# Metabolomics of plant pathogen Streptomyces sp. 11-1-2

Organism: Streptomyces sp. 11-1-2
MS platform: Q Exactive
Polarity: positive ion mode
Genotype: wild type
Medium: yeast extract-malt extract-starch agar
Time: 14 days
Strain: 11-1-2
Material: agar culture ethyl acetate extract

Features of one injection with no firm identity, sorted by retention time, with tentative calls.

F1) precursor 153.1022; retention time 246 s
70.0659 100 C4H8N+ (loss of C4H5NO)
79.0550 4
80.0501 3
82.0658 4 C5H8N+ (loss of C3H5NO)
83.0610 3
84.0450 3
93.0705 3
97.0656 4 C6H9O+ (loss of C2H4N2)
97.0764 15 C5H9N2+ (loss of C3H4O)
98.0603 4
107.0497 5 C7H7O+ (loss of CH6N2)
107.0859 4
108.0453 3
110.0353 6
110.0611 4
111.0321 3
111.0386 12
111.0448 3
111.0556 7 C5H7N2O+ (loss of C3H6)
111.0637 3
125.0711 29 C6H9N2O+ (loss of C2H4)
128.0456 6
129.0495 12
135.0443 3
135.0554 9
135.0919 7 C8H11N2+ (loss of H2O)
136.0339 11
153.1020 69 precursor
ID: Likely formula C8H12N2O ([M+H]+, ion C8H13N2O+).
Possible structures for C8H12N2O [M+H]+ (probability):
- N-prop-2-ynylpyrrolidine-2-carboxamide, C#CCNC(=O)C1CCCN1 0.37
- none of these 0.63

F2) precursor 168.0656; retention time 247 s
80.0501 20 C5H6N+ (loss of C3H4O3)
82.0658 18 C5H8N+ (loss of C3H2O3)
83.0496 18 C5H7O+ (loss of C3H3NO2)
84.0449 38 C4H6NO+ (loss of C4H4O2)
86.0607 53 C4H8NO+ (loss of C4H2O2)
98.0605 38 C5H8NO+ (loss of C3H2O2)
99.0635 16
100.0760 21
109.0528 17 C6H7NO+•
110.0604 66 C6H8NO+ (loss of C2H2O2)
111.0442 33 C6H7O2+ (loss of C2H3NO)
114.0553 22 C5H8NO2+ (loss of C3H2O)
117.0613 18
124.0396 24 C6H6NO2+ (loss of C2H4O)
124.0759 37 C7H10NO+ (loss of CO2)
126.0551 40 C6H8NO2+ (loss of C2H2O)
127.0585 22
128.0600 73
128.0708 74
137.0474 31 C7H7NO2+•
142.0502 29 C6H8NO3+ (loss of C2H2)
146.9822 16
148.0792 25
150.0775 100
152.0705 64
155.0577 31 C7H9NO3+•
159.9903 27
161.0122 15
ID: Composition C8H10NO3+; not identified further.

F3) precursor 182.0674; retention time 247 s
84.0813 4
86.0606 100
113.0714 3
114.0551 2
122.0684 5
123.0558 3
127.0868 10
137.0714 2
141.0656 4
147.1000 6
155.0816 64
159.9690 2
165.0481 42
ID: Composition C6H8N5O2+; not identified further. This scan alone may not settle the call. Much of the strong signal is not assigned to this ion.

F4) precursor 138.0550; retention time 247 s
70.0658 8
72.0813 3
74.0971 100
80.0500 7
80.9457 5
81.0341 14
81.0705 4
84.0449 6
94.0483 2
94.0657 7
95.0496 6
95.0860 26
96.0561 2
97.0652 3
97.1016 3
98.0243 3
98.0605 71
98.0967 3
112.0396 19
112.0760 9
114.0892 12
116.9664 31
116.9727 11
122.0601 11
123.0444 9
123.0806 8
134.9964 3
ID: Composition C7H8NO2+; not identified further. Much of the strong signal is not assigned to this ion.

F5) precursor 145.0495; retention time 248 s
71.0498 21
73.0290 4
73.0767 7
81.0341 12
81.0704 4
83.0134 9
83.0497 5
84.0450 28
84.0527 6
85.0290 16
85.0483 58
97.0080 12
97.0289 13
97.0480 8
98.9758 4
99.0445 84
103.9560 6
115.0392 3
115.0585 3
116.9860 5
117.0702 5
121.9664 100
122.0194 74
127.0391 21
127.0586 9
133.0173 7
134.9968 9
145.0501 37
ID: Composition C6H9O4+; not identified further.

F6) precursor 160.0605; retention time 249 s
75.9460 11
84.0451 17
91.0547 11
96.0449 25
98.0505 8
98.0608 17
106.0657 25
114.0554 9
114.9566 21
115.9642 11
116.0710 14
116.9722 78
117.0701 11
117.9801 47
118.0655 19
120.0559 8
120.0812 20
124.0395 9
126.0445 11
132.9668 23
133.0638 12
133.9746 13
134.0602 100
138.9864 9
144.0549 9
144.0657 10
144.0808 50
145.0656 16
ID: Composition C6H10NO4+; not identified further. This scan alone may not settle the call. Much of the strong signal is not assigned to this ion.

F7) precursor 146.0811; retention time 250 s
72.0815 21 C4H10N+ (loss of C2H2O3)
81.0340 4
82.0657 3
83.0498 3
84.0450 12 C4H6NO+ (loss of C2H6O2)
85.0291 10 C4H5O2+ (loss of C2H7NO)
85.0484 3
86.0606 84 C4H8NO+ (loss of C2H4O2)
86.0970 100
90.9482 2
91.0547 10
100.0480 3
100.0760 6 C5H10NO+ (loss of CH2O2)
100.1125 3
104.0709 5 C4H10NO2+ (loss of C2H2O)
108.9584 2
110.0603 3
111.0441 2
112.0397 3
117.0571 2
118.0654 92
118.9676 13
119.9756 2
121.9667 2
128.0340 3
128.0499 8
128.0705 5 C6H10NO2+ (loss of H2O)
146.0812 19 precursor
ID: Ion formula probably C6H12NO3+.

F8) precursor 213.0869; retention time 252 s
70.0658 9 C4H8N+ (loss of C5H5NO4)
125.0712 96 C6H9N2O+ (loss of C3H4O3)
126.0551 2
141.9586 4
153.0658 19 C7H9N2O2+ (loss of C2H4O2)
159.9692 5
171.0764 4 C7H11N2O3+ (loss of C2H2O)
195.0765 100 C9H11N2O3+ (loss of H2O)
213.0878 7 precursor
ID: Tentatively O=C(O)CC1NC(=O)C2CCCN2C1=O or a related isomer (C9H12N2O4, [M+H]+). Class: Carboxylic acids and derivatives.
Possible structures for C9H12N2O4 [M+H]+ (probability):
- O=C(O)CC1NC(=O)C2CCCN2C1=O 0.57
- none of these 0.43

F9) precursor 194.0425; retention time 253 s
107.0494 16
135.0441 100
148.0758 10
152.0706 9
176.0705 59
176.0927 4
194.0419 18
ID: No confident formula. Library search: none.

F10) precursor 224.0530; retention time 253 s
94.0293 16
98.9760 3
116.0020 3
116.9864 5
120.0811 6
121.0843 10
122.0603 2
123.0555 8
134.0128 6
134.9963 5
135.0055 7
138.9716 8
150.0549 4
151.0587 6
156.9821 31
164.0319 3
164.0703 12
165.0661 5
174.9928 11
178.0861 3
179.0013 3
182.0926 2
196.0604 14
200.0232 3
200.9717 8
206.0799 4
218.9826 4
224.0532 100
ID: Composition C8H11NNaO5+; not identified further. Another ion of the same compound would help confirm this.

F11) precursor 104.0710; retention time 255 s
86.0606 100 C4H8NO+ (loss of H2O)
87.0446 22 C4H7O2+ (loss of NH3)
97.0081 3
104.0710 20 precursor
ID: Likely formula C4H9NO2 ([M+H]+, ion C4H10NO2+).
Possible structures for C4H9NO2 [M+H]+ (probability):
- 3-amino-3-hydroxybutan-2-one, CC(=O)C(C)(N)O 0.19
- HBA, CC(O)CC(N)=O 0.08
- 3-amino-2-hydroxybutanal, CC(N)C(O)C=O 0.08
- 3-Aminobutanoic acid, CC(N)CC(=O)O 0.07
- none of these 0.58

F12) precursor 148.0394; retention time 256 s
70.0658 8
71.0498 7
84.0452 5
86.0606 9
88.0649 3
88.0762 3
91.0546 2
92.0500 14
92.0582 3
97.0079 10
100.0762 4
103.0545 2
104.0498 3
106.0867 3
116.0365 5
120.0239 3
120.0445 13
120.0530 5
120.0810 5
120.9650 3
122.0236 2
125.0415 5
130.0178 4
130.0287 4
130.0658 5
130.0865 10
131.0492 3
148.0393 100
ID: Likely formula C8H5NO2 ([M+H]+, ion C8H6NO2+).

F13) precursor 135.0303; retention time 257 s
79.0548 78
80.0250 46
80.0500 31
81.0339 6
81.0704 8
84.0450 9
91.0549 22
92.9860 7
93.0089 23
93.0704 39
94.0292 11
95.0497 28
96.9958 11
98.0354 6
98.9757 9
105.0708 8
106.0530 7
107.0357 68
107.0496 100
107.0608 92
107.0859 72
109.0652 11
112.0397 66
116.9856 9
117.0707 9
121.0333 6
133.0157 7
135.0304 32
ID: Ion formula probably C5H3N4O+. Another ion of the same compound would help confirm this.

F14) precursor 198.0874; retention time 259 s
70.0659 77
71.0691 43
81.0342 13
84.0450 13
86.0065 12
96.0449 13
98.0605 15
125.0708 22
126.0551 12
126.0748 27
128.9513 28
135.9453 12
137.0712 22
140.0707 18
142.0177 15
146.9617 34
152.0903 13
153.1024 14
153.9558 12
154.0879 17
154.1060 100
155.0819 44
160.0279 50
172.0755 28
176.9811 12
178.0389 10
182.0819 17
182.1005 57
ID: Composition C8H12N3O3+; not identified further. This scan alone may not settle the call. Much of the strong signal is not assigned to this ion.

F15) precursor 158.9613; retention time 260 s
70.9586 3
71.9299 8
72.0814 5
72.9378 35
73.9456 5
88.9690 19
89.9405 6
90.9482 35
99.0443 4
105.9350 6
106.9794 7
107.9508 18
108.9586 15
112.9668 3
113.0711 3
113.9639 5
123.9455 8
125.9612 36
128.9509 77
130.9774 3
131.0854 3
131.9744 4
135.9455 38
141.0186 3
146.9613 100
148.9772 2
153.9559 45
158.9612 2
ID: Likely inorganic or metal-containing ion.

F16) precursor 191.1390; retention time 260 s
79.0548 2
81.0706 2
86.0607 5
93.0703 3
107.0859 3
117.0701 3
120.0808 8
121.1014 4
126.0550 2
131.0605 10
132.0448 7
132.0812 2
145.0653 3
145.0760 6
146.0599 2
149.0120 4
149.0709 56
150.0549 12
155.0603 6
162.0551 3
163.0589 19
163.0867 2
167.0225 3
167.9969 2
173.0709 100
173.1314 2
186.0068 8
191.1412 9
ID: No confident formula. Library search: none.

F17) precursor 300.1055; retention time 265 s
70.0658 8 C4H8N+
83.0110 2
86.0607 1
86.0972 2
115.0369 55 C3H8NaO3+ (loss of C8H11NO4)
118.0654 1
124.0760 1
130.0648 1
140.0568 3
148.0369 33 C6H7NNaO2+ (loss of C5H12O5)
150.0551 1
168.0516 25
180.0655 1
187.1078 9
208.0583 3 C8H11NNaO4+ (loss of C3H8O3)
300.1053 100 precursor
ID: Likely formula C11H19NO7 ([M+Na]+, ion C11H19NNaO7+).

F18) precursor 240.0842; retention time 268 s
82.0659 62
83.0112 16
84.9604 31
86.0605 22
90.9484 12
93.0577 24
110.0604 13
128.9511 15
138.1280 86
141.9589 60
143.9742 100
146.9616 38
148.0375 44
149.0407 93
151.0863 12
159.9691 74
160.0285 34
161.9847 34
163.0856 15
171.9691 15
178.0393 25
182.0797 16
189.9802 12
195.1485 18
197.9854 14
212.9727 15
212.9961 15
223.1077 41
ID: Low-mass fragments fit 110.0604 C6H8NO+, 86.0605 C4H8NO+. No confident formula. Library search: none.

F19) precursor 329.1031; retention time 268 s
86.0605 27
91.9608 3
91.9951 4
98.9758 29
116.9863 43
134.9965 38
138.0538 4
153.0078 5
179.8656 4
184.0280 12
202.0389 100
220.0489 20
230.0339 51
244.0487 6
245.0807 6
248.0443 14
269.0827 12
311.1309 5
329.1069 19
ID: Mass differences fit C2H4O2 to 269.0827. Low-mass fragments fit 86.0605 C4H8NO+. No confident formula. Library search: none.
